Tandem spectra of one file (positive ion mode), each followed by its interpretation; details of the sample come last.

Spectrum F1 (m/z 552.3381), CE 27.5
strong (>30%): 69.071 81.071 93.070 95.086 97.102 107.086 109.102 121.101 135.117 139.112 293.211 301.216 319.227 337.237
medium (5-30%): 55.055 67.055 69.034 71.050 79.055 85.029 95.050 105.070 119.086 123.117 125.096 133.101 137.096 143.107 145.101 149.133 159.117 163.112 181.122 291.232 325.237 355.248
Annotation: Likely formula C26H46O11 ([M+NH4]+, ion C26H50NO11+).
Peaks:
- m/z 355.248 C20H35O5+
- m/z 325.237 C19H33O4+
- m/z 301.216 C20H29O2+
- m/z 293.211 C18H29O3+
- m/z 291.232 C19H31O2+
- m/z 181.122 C11H17O2+
- m/z 163.112 C11H15O+
- m/z 159.117 C12H15+
- m/z 149.133 C11H17+
- m/z 145.101 C11H13+
- m/z 143.107 C8H15O2+
- m/z 139.112 C9H15O+
- m/z 137.096 C9H13O+
- m/z 135.117 C10H15+
- m/z 133.101 C10H13+
- m/z 125.096 C8H13O+
- m/z 123.117 C9H15+
- m/z 121.101 C9H13+
- m/z 119.086 C9H11+
- m/z 109.102 C8H13+
- m/z 107.086 C8H11+
- m/z 105.070 C8H9+
- m/z 97.102 C7H13+
- m/z 95.086 C7H11+
- m/z 95.050 C6H7O+
- m/z 93.070 C7H9+
- m/z 85.029 C4H5O2+
- m/z 81.071 C6H9+
- m/z 79.055 C6H7+
- m/z 71.050 C4H7O+
- m/z 69.071 C5H9+
- m/z 69.034 C4H5O+
- m/z 67.055 C5H7+
- m/z 55.055 C4H7+

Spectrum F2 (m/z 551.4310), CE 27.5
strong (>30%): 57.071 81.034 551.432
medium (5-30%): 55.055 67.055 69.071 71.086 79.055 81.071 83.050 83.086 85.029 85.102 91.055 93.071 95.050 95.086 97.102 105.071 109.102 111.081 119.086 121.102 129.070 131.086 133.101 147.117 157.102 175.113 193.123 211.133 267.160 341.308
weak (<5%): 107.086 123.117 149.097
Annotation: Tentative composition C33H59O6+.
Peaks:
- m/z 551.432 precursor
- m/z 267.160 C15H23O4+
- m/z 211.133 C12H19O3+
- m/z 193.123 C12H17O2+
- m/z 175.113 C12H15O+
- m/z 157.102 C12H13+
- m/z 149.097 C10H13O+
- m/z 147.117 C11H15+
- m/z 133.101 C10H13+
- m/z 131.086 C10H11+
- m/z 129.070 C10H9+
- m/z 123.117 C9H15+
- m/z 121.102 C9H13+
- m/z 119.086 C9H11+
- m/z 111.081 C7H11O+
- m/z 109.102 C8H13+
- m/z 107.086 C8H11+
- m/z 105.071 C8H9+
- m/z 97.102 C7H13+
- m/z 95.086 C7H11+
- m/z 95.050 C6H7O+
- m/z 93.071 C7H9+
- m/z 91.055 C7H7+
- m/z 85.102 C6H13+
- m/z 85.029 C4H5O2+
- m/z 83.086 C6H11+
- m/z 83.050 C5H7O+
- m/z 81.071 C6H9+
- m/z 81.034 C5H5O+
- m/z 79.055 C6H7+
- m/z 71.086 C5H11+
- m/z 69.071 C5H9+
- m/z 67.055 C5H7+
- m/z 57.071 C4H9+
- m/z 55.055 C4H7+

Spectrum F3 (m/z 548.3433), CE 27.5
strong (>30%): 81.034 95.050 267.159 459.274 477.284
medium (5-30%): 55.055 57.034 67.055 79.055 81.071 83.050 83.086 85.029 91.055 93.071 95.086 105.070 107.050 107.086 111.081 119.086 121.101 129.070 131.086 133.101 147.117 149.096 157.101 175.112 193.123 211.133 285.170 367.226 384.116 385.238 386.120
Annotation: Likely formula C27H46O10 ([M+NH4]+, ion C27H50NO10+).
Peaks:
- m/z 477.284 C27H41O7+ loss of H9NO3
- m/z 459.274 C27H39O6+ loss of H11NO4
- m/z 385.238 C24H33O4+
- m/z 285.170 C15H25O5+
- m/z 267.159 C15H23O4+
- m/z 211.133 C12H19O3+
- m/z 193.123 C12H17O2+
- m/z 175.112 C12H15O+
- m/z 157.101 C12H13+
- m/z 149.096 C10H13O+
- m/z 147.117 C11H15+
- m/z 133.101 C10H13+
- m/z 131.086 C10H11+
- m/z 129.070 C10H9+
- m/z 121.101 C9H13+
- m/z 119.086 C9H11+
- m/z 111.081 C7H11O+
- m/z 107.086 C8H11+
- m/z 107.050 C7H7O+
- m/z 105.070 C8H9+
- m/z 95.086 C7H11+
- m/z 95.050 C6H7O+
- m/z 93.071 C7H9+
- m/z 91.055 C7H7+
- m/z 85.029 C4H5O2+
- m/z 83.086 C6H11+
- m/z 83.050 C5H7O+
- m/z 81.071 C6H9+
- m/z 81.034 C5H5O+
- m/z 79.055 C6H7+
- m/z 67.055 C5H7+
- m/z 57.034 C3H5O+
- m/z 55.055 C4H7+

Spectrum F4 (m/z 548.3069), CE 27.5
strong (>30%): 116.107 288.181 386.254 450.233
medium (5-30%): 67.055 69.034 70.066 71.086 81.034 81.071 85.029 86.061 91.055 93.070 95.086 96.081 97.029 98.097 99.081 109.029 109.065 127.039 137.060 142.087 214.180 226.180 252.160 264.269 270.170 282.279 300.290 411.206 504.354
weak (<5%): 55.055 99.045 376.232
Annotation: Tentative composition C26H46NO11+.
Peaks:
- m/z 450.233 C20H36NO10+ loss of C6H10O
- m/z 386.254 C20H36NO6+
- m/z 300.290 C18H38NO2+
- m/z 288.181 C14H26NO5+
- m/z 270.170 C14H24NO4+
- m/z 264.269 C18H34N+
- m/z 252.160 C14H22NO3+
- m/z 226.180 C13H24NO2+
- m/z 214.180 C12H24NO2+
- m/z 142.087 C7H12NO2+
- m/z 137.060 C8H9O2+
- m/z 127.039 C6H7O3+
- m/z 116.107 C6H14NO+
- m/z 109.065 C7H9O+
- m/z 109.029 C6H5O2+
- m/z 99.081 C6H11O+
- m/z 99.045 C5H7O2+
- m/z 98.097 C6H12N+
- m/z 97.029 C5H5O2+
- m/z 96.081 C6H10N+
- m/z 95.086 C7H11+
- m/z 93.070 C7H9+
- m/z 91.055 C7H7+
- m/z 86.061 C4H8NO+
- m/z 85.029 C4H5O2+
- m/z 81.071 C6H9+
- m/z 81.034 C5H5O+
- m/z 71.086 C5H11+
- m/z 70.066 C4H8N+
- m/z 69.034 C4H5O+
- m/z 67.055 C5H7+
- m/z 55.055 C4H7+

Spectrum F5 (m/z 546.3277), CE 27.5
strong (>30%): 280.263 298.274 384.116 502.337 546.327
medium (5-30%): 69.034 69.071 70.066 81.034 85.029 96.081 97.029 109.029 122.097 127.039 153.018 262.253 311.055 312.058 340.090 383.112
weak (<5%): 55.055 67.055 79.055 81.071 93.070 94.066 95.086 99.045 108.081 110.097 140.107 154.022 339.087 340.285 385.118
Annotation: Likely formula C27H47NO10 ([M+H]+, ion C27H48NO10+).
Peaks:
- m/z 546.327 precursor
- m/z 502.337 C26H48NO8+ loss of CO2
- m/z 340.285 C20H38NO3+
- m/z 298.274 C18H36NO2+
- m/z 280.263 C18H34NO+
- m/z 262.253 C18H32N+
- m/z 153.018 C7H5O4+
- m/z 140.107 C8H14NO+
- m/z 127.039 C6H7O3+
- m/z 122.097 C8H12N+
- m/z 110.097 C7H12N+
- m/z 109.029 C6H5O2+
- m/z 108.081 C7H10N+
- m/z 99.045 C5H7O2+
- m/z 97.029 C5H5O2+
- m/z 96.081 C6H10N+
- m/z 95.086 C7H11+
- m/z 94.066 C6H8N+
- m/z 93.070 C7H9+
- m/z 85.029 C4H5O2+
- m/z 81.071 C6H9+
- m/z 81.034 C5H5O+
- m/z 79.055 C6H7+
- m/z 70.066 C4H8N+
- m/z 69.071 C5H9+
- m/z 69.034 C4H5O+
- m/z 67.055 C5H7+
- m/z 55.055 C4H7+

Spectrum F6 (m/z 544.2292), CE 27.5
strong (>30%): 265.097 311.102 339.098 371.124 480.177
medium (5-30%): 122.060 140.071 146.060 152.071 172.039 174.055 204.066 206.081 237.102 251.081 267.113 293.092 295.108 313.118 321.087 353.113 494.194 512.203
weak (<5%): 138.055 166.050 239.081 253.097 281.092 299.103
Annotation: Mass differences fit CH4O to 512.203. By mass alone: 122.060 C7H8NO+. Tentative formulas, best first: C27H34N3O9+ 0.23.

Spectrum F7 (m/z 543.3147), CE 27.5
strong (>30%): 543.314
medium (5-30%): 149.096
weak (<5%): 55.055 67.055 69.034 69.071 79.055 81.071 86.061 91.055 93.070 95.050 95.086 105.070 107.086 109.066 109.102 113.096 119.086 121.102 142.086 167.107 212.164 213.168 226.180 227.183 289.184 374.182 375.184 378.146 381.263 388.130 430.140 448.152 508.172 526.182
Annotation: Mass differences fit C6H10O5 to 381.263. By mass alone: 149.096 C10H13O+, 142.086 C7H12NO2+, 121.102 C9H13+, 119.086 C9H11+, 113.096 C7H13O+, 109.102 C8H13+, 109.066 C7H9O+, 107.086 C8H11+, 105.070 C8H9+, 95.086 C7H11+, 95.050 C6H7O+, 93.070 C7H9+, 91.055 C7H7+, 86.061 C4H8NO+, 81.071 C6H9+, 79.055 C6H7+, 69.071 C5H9+, 69.034 C4H5O+, 67.055 C5H7+.

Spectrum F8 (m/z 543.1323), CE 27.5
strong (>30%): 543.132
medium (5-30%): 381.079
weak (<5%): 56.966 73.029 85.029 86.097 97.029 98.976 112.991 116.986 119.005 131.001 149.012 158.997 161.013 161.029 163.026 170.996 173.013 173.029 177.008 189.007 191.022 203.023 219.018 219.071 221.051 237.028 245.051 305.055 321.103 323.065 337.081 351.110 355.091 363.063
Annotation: Mass differences fit C6H10O5 to 381.079. By mass alone: 97.029 C5H5O2+, 86.097 C5H12N+, 85.029 C4H5O2+, 73.029 C3H5O2+.

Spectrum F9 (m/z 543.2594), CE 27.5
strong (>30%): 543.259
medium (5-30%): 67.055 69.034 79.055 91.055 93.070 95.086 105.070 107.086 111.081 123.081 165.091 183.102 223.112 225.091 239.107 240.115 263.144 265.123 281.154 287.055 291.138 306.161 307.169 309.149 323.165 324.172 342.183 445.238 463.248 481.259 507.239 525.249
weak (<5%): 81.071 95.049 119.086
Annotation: Tentative composition C30H39O9+.
Peaks:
- m/z 543.259 precursor
- m/z 525.249 C30H37O8+ loss of H2O
- m/z 507.239 C30H35O7+ loss of 2 H2O
- m/z 481.259 C29H37O6+ loss of CH2O3
- m/z 463.248 C29H35O5+ loss of CH4O4
- m/z 445.238 C29H33O4+ loss of CH6O5
- m/z 342.183 C21H26O4+•
- m/z 324.172 C21H24O3+•
- m/z 323.165 C21H23O3+
- m/z 309.149 C20H21O3+
- m/z 307.169 C21H23O2+
- m/z 306.161 C21H22O2+•
- m/z 291.138 C20H19O2+
- m/z 287.055 C15H11O6+
- m/z 281.154 C19H21O2+
- m/z 265.123 C18H17O2+
- m/z 263.144 C19H19O+
- m/z 240.115 C16H16O2+•
- m/z 239.107 C16H15O2+
- m/z 225.091 C15H13O2+
- m/z 223.112 C16H15O+
- m/z 183.102 C10H15O3+
- m/z 165.091 C10H13O2+
- m/z 123.081 C8H11O+
- m/z 119.086 C9H11+
- m/z 111.081 C7H11O+
- m/z 107.086 C8H11+
- m/z 105.070 C8H9+
- m/z 95.086 C7H11+
- m/z 95.049 C6H7O+
- m/z 93.070 C7H9+
- m/z 91.055 C7H7+
- m/z 81.071 C6H9+
- m/z 79.055 C6H7+
- m/z 69.034 C4H5O+
- m/z 67.055 C5H7+

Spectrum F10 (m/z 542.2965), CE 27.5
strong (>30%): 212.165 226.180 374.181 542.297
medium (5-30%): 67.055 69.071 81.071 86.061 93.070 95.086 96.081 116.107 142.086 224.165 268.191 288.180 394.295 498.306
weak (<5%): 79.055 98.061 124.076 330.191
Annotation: Tentative formulas, best first: C27H44NO10+ 0.79. If C27H44NO10+: assigned ions: 498.306 C26H44NO8+, 394.295 C23H40NO4+, 374.181 C17H28NO8+, 330.191 C16H28NO6+, 288.180 C14H26NO5+, 268.191 C15H26NO3+, 226.180 C13H24NO2+, 224.165 C13H22NO2+, 212.165 C12H22NO2+, 95.086 C7H11+, 93.070 C7H9+, 81.071 C6H9+, 79.055 C6H7+, 69.071 C5H9+, 67.055 C5H7+.

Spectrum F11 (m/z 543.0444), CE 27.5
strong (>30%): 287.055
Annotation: Tentative composition C21H19O15S+.
Peaks:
- m/z 287.055 C15H11O6+

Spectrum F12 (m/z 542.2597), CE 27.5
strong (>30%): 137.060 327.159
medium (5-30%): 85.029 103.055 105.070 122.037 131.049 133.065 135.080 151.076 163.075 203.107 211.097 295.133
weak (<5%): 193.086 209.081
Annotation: [M+NH4]+ of C26H36O11; a weak lead is Secoisolariciresinol monoglucoside, COc1cc(CC(CO)C(COC2OC(CO)C(O)C(O)C2O)Cc2ccc(O)c(OC)c2)ccc1O or something close to it. Likely class: Lignan glycosides.
Chance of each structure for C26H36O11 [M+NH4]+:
- Secoisolariciresinol monoglucoside, COc1cc(CC(CO)C(COC2OC(CO)C(O)C(O)C2O)Cc2ccc(O)c(OC)c2)ccc1O: 0.22
- COc1cc(CC(CO)C(CO)Cc2ccc(OC3OC(CO)C(O)C(O)C3O)c(OC)c2)ccc1O: 0.03
- other: 0.75
Peaks:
- m/z 295.133 C19H19O3+
- m/z 211.097 C11H15O4+
- m/z 209.081 C11H13O4+
- m/z 203.107 C13H15O2+
- m/z 193.086 C11H13O3+
- m/z 163.075 C10H11O2+
- m/z 151.076 C9H11O2+
- m/z 137.060 C8H9O2+
- m/z 135.080 C9H11O+
- m/z 133.065 C9H9O+
- m/z 131.049 C9H7O+
- m/z 105.070 C8H9+
- m/z 103.055 C8H7+
- m/z 85.029 C4H5O2+

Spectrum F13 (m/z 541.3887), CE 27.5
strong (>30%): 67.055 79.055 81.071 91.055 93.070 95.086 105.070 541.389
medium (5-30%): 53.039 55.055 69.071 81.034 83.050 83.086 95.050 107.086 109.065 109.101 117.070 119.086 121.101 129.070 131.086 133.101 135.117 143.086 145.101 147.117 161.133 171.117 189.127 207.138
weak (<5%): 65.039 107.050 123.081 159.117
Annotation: Tentative composition C34H53O5+.
Peaks:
- m/z 541.389 precursor
- m/z 207.138 C13H19O2+
- m/z 189.127 C13H17O+
- m/z 171.117 C13H15+
- m/z 161.133 C12H17+
- m/z 159.117 C12H15+
- m/z 147.117 C11H15+
- m/z 145.101 C11H13+
- m/z 143.086 C11H11+
- m/z 135.117 C10H15+
- m/z 133.101 C10H13+
- m/z 131.086 C10H11+
- m/z 129.070 C10H9+
- m/z 123.081 C8H11O+
- m/z 121.101 C9H13+
- m/z 119.086 C9H11+
- m/z 117.070 C9H9+
- m/z 109.101 C8H13+
- m/z 109.065 C7H9O+
- m/z 107.086 C8H11+
- m/z 107.050 C7H7O+
- m/z 105.070 C8H9+
- m/z 95.086 C7H11+
- m/z 95.050 C6H7O+
- m/z 93.070 C7H9+
- m/z 91.055 C7H7+
- m/z 83.086 C6H11+
- m/z 83.050 C5H7O+
- m/z 81.071 C6H9+
- m/z 81.034 C5H5O+
- m/z 79.055 C6H7+
- m/z 69.071 C5H9+
- m/z 67.055 C5H7+
- m/z 65.039 C5H5+
- m/z 55.055 C4H7+
- m/z 53.039 C4H5+

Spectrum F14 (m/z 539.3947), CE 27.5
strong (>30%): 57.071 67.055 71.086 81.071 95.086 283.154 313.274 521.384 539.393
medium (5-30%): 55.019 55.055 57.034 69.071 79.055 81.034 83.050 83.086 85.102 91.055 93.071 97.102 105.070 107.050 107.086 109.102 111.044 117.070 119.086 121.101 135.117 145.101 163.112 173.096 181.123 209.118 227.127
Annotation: Tentative composition C31H55O7+.
Peaks:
- m/z 539.393 precursor
- m/z 521.384 C31H53O6+ loss of H2O
- m/z 313.274 C19H37O3+
- m/z 283.154 C15H23O5+
- m/z 227.127 C12H19O4+
- m/z 209.118 C12H17O3+
- m/z 181.123 C11H17O2+
- m/z 173.096 C12H13O+
- m/z 163.112 C11H15O+
- m/z 145.101 C11H13+
- m/z 135.117 C10H15+
- m/z 121.101 C9H13+
- m/z 119.086 C9H11+
- m/z 117.070 C9H9+
- m/z 111.044 C6H7O2+
- m/z 109.102 C8H13+
- m/z 107.086 C8H11+
- m/z 107.050 C7H7O+
- m/z 105.070 C8H9+
- m/z 97.102 C7H13+
- m/z 95.086 C7H11+
- m/z 93.071 C7H9+
- m/z 91.055 C7H7+
- m/z 85.102 C6H13+
- m/z 83.086 C6H11+
- m/z 83.050 C5H7O+
- m/z 81.071 C6H9+
- m/z 81.034 C5H5O+
- m/z 79.055 C6H7+
- m/z 71.086 C5H11+
- m/z 69.071 C5H9+
- m/z 67.055 C5H7+
- m/z 57.071 C4H9+
- m/z 57.034 C3H5O+
- m/z 55.055 C4H7+
- m/z 55.019 C3H3O+

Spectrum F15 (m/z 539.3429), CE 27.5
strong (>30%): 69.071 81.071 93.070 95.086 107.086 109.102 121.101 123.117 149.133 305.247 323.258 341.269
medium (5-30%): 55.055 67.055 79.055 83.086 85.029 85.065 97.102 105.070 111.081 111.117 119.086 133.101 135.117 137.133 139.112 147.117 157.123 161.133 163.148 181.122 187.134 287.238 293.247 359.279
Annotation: Mass differences fit C6H12O6 to 359.279. By mass alone: 163.148 C12H19+, 161.133 C12H17+, 157.123 C9H17O2+, 149.133 C11H17+, 147.117 C11H15+, 139.112 C9H15O+, 137.133 C10H17+, 135.117 C10H15+, 133.101 C10H13+, 123.117 C9H15+, 121.101 C9H13+, 119.086 C9H11+, 111.117 C8H15+, 111.081 C7H11O+, 109.102 C8H13+, 107.086 C8H11+, 105.070 C8H9+, 97.102 C7H13+, 95.086 C7H11+, 93.070 C7H9+, 85.065 C5H9O+, 85.029 C4H5O2+, 83.086 C6H11+, 81.071 C6H9+, 79.055 C6H7+, 69.071 C5H9+, 67.055 C5H7+.

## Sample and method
Source given for the study: Causonis japonica
MS platform: Q Exactive
Dataset: Reference metabolome of Causonis japonica, several tissues, redundant spectra removed
